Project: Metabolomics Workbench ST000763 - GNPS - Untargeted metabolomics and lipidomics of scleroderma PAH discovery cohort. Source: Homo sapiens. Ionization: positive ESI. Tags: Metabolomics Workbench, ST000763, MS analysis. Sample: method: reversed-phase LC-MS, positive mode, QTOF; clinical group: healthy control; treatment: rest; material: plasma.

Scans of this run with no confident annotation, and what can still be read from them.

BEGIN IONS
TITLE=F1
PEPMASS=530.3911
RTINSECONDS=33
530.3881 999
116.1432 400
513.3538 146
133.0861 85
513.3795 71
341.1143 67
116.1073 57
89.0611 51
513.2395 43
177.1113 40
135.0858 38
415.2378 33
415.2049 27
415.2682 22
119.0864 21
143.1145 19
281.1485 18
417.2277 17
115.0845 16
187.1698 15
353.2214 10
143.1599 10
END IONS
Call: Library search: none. No confident formula. By mass alone: 119.0864 C9H11+, 116.1432 C7H18N+.

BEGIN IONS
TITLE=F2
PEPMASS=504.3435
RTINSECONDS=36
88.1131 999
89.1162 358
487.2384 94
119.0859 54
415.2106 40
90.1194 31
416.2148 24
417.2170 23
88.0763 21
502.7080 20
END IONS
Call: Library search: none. No confident formula. By mass alone: 119.0859 C9H11+, 88.1131 C5H14N+.

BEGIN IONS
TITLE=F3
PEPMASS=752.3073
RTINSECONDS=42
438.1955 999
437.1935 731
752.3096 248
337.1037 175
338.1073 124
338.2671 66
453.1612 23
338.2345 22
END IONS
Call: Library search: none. Tentative formulas, best first: C43H46NO11+, score 0.16.

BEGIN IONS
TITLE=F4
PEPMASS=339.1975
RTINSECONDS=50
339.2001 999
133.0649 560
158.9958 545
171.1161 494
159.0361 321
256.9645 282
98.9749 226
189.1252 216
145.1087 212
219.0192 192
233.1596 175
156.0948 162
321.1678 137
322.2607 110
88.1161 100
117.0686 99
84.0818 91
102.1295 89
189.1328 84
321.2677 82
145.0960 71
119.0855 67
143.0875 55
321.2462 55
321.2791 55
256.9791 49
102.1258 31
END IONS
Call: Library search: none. No confident formula. By mass alone: 119.0855 C9H11+, 84.0818 C5H10N+. Commonly read as 84.0818 (lysine or pipecolate immonium), though other structures fit.

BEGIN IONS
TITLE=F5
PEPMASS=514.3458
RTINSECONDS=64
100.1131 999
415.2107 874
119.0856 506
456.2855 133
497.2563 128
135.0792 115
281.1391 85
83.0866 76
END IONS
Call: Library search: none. No confident formula. By mass alone: 119.0856 C9H11+, 100.1131 C6H14N+, 83.0866 C6H11+.

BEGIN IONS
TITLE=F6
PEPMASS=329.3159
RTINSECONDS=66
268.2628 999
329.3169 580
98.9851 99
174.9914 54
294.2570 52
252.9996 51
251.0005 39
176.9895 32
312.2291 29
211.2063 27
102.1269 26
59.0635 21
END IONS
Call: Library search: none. Tentative formulas, best first: C19H41N2O2+, score 0.33.

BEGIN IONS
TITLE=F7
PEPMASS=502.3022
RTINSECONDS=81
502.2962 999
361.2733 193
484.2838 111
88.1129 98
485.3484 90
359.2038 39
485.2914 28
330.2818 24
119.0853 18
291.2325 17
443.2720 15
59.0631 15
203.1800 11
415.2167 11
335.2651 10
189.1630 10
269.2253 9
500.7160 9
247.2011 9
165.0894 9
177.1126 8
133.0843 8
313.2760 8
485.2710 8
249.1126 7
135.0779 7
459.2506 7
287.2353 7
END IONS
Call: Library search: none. No confident formula. By mass alone: 119.0853 C9H11+, 88.1129 C5H14N+.

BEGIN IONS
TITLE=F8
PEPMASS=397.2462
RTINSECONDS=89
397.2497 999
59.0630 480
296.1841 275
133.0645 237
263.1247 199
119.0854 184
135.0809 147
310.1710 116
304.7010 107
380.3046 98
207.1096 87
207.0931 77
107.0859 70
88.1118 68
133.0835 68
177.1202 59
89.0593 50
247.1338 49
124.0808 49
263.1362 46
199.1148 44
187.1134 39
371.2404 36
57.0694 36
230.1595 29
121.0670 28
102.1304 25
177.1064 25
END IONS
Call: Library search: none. No confident formula. By mass alone: 135.0809 C9H11O+, 119.0854 C9H11+, 107.0859 C8H11+, 89.0593 C4H9O2+, 88.1118 C5H14N+, 57.0694 C4H9+.

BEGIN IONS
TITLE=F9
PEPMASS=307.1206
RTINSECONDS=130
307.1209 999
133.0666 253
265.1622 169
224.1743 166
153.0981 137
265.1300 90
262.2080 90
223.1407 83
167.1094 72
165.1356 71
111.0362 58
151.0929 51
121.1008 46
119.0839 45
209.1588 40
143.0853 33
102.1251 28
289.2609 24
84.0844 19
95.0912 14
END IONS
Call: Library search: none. No confident formula. By mass alone: 143.0853 C11H11+, 121.1008 C9H13+.

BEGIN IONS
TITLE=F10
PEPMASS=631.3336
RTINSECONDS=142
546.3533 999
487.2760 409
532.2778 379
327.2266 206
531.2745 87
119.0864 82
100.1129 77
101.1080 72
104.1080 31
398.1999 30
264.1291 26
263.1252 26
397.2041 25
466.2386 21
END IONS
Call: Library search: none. No confident formula. By mass alone: 119.0864 C9H11+, 101.1080 C5H13N2+, 100.1129 C6H14N+.

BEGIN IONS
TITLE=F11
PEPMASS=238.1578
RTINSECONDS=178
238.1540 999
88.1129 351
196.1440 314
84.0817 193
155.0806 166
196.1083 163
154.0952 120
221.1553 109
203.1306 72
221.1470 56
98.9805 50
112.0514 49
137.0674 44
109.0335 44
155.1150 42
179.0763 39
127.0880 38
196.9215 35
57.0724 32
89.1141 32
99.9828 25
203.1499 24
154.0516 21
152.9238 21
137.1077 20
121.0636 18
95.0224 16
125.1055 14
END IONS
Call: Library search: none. No confident formula. By mass alone: 88.1129 C5H14N+, 84.0817 C5H10N+. Commonly read as 84.0817 (lysine or pipecolate immonium), though other structures fit.

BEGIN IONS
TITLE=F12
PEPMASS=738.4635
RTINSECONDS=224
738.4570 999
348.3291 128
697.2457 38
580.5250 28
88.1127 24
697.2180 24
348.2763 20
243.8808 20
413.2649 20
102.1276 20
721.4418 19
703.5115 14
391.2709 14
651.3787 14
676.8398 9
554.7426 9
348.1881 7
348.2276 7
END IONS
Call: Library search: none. No confident formula. By mass alone: 102.1276 C6H16N+, 88.1127 C5H14N+.

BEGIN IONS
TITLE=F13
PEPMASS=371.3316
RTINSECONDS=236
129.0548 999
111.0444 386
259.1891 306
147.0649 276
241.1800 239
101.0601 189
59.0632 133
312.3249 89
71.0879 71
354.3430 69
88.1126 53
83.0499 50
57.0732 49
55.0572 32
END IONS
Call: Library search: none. No confident formula. By mass alone: 88.1126 C5H14N+, 83.0499 C5H7O+.

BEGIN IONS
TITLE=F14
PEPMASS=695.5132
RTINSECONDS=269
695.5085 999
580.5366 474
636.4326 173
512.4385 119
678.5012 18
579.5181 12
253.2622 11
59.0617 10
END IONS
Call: Ion formula C37H73N2NaO6P+; adduct and structure open. A better scan would help confirm this.

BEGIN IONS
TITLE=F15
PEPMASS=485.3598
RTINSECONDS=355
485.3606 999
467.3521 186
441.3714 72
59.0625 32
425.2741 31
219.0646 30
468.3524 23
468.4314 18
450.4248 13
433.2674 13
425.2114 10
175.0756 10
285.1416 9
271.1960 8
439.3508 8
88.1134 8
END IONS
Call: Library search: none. Tentative formulas, best first: C31H49O4+, score 0.71. Top candidate: [M+H]+ of C31H48O4. Assuming C31H49O4+: fragments: 467.3521 C31H47O3+, 441.3714 C30H49O2+, 219.0646 C12H11O4+, 175.0756 C11H11O2+. Losses from the precursor: H2O to 467.3521, CO2 to 441.3714.
